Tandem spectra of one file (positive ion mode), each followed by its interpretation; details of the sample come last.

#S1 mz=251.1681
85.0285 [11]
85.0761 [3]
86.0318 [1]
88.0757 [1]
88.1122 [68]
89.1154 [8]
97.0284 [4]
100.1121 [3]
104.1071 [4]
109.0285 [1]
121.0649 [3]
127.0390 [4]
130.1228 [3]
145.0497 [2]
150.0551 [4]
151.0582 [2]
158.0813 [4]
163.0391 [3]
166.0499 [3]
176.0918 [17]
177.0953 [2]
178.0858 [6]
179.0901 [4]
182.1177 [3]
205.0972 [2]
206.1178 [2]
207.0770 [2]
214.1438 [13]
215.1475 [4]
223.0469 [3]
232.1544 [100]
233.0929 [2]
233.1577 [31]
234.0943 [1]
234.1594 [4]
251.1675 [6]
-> Likely formula C11H23NO5 ([M+H]+, ion C11H24NO5+). The selected precursor is its M+1 isotope peak. Estimated probability 0.85. Observed at 0.5 min.

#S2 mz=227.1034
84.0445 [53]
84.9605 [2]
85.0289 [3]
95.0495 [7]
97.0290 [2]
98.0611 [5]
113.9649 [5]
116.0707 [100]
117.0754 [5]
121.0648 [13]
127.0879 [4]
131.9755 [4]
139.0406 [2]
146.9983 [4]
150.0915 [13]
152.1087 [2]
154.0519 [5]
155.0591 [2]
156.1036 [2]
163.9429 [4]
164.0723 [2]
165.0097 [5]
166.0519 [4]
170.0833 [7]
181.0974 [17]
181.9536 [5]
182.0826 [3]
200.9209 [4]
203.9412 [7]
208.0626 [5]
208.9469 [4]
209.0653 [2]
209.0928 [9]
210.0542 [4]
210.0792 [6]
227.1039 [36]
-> Tentatively PyroGlu-Pro, O=C1CCC(C(=O)N2CCCC2C(=O)O)N1 or a related isomer (C10H14N2O4, [M+H]+). Likely class: Carboxylic acids and derivatives. Estimated probability 0.59. Observed at 0.5 min.
Peaks:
m/z 227.1039 C10H15N2O4+ precursor
m/z 209.0928 C10H13N2O3+
m/z 181.0974 C9H13N2O2+
m/z 150.0915 C9H12NO+
m/z 121.0648 C8H9O+
m/z 116.0707 C5H10NO2+
m/z 95.0495 C6H7O+
m/z 84.0445 C4H6NO+
Ranked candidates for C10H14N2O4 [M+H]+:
19% PyroGlu-Pro, O=C1CCC(C(=O)N2CCCC2C(=O)O)N1
5% CC1=NC(C(=O)N2CCCC2C(=O)O)CO1
76% not listed

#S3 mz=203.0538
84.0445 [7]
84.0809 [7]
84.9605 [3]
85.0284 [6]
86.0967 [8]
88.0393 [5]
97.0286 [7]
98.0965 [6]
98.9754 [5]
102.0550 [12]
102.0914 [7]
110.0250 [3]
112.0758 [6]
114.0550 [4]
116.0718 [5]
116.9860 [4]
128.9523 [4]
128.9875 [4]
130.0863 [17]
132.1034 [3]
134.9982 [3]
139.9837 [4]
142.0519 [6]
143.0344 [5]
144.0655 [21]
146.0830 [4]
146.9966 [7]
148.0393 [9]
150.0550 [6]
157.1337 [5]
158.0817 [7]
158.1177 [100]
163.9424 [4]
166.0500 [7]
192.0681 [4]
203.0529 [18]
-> Ion formula probably C6H12NaO6+. A better scan would help confirm this. Much of the strong signal is not assigned to this ion. Observed at 0.5 min.

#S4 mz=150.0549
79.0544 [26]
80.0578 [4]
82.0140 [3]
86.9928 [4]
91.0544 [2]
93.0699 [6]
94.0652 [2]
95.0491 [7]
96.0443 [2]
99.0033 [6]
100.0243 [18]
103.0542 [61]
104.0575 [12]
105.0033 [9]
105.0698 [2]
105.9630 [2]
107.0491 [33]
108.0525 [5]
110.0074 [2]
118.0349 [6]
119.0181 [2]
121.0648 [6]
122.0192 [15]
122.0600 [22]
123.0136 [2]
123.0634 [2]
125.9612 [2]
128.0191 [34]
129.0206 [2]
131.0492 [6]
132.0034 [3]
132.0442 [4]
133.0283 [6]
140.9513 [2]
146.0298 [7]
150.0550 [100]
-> Ion formula C8H8NO2+; adduct and structure open. Observed at 0.5 min.

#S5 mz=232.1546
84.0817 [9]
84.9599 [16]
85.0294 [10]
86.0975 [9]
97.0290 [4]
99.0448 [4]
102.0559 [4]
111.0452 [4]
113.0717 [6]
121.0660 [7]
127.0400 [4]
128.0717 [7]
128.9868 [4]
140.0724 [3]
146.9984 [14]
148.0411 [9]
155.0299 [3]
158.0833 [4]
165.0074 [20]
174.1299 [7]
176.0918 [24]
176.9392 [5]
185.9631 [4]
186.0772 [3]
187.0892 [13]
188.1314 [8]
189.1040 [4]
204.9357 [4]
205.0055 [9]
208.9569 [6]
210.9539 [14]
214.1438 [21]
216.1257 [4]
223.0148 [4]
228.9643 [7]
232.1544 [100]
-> Ion formula probably C11H22NO4+. Observed at 0.5 min.

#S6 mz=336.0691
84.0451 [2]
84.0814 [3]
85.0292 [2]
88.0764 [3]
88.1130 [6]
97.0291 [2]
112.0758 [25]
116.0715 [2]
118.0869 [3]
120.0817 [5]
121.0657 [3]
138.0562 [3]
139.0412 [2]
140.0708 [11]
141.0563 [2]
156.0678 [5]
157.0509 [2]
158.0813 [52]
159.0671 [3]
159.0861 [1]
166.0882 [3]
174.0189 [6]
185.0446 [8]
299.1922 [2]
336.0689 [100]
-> Ion formula probably C13H15NNaO8+. Estimated probability 0.51. Observed at 0.5 min.
Peaks:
m/z 336.0689 C13H15NNaO8+ precursor
m/z 185.0446 C8H9O5+
m/z 158.0813 C7H12NO3+
m/z 140.0708 C7H10NO2+
m/z 121.0657 C8H9O+
m/z 120.0817 C8H10N+
m/z 118.0869 C5H12NO2+
m/z 112.0758 C6H10NO+
m/z 88.0764 C4H10NO+
m/z 85.0292 C4H5O2+
m/z 84.0814 C5H10N+

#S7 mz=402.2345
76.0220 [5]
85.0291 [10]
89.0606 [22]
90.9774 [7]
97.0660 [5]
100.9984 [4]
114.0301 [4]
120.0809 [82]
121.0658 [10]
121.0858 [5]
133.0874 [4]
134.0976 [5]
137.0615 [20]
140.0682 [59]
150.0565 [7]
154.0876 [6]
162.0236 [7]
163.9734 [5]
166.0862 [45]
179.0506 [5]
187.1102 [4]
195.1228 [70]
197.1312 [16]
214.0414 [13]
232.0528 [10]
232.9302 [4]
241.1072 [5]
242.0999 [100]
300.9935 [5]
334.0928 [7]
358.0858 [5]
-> Low-mass fragments fit 120.0809 C8H10N+, 85.0291 C4H5O2+. No formula scored well. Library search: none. Observed at 0.6 min.

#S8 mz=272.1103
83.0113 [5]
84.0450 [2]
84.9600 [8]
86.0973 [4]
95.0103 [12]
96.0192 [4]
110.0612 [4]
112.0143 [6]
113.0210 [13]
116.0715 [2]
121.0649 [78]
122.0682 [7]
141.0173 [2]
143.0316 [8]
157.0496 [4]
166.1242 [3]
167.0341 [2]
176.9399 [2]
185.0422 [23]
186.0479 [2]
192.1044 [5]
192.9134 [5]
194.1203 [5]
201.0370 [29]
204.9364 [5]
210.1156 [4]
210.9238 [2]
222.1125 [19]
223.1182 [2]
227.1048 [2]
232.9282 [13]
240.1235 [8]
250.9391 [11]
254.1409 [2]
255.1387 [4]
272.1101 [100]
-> Low-mass fragments fit 121.0649 C8H9O+, 96.0192 C3H2N3O+. No formula scored well. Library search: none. Observed at 0.6 min.

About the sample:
Organism or sample type: Zea mays with Bacillus subtilis
Instrument: Q-Exactive
Study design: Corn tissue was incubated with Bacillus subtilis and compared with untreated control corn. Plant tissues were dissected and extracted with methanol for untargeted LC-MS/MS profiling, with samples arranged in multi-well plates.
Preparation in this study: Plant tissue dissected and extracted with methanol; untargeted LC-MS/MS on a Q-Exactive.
Extract: methanol
Treatment: Bacillus subtilis inoculation
Material: corn plant tissue
Study: Corn-Bacillus Interaction V
Tags: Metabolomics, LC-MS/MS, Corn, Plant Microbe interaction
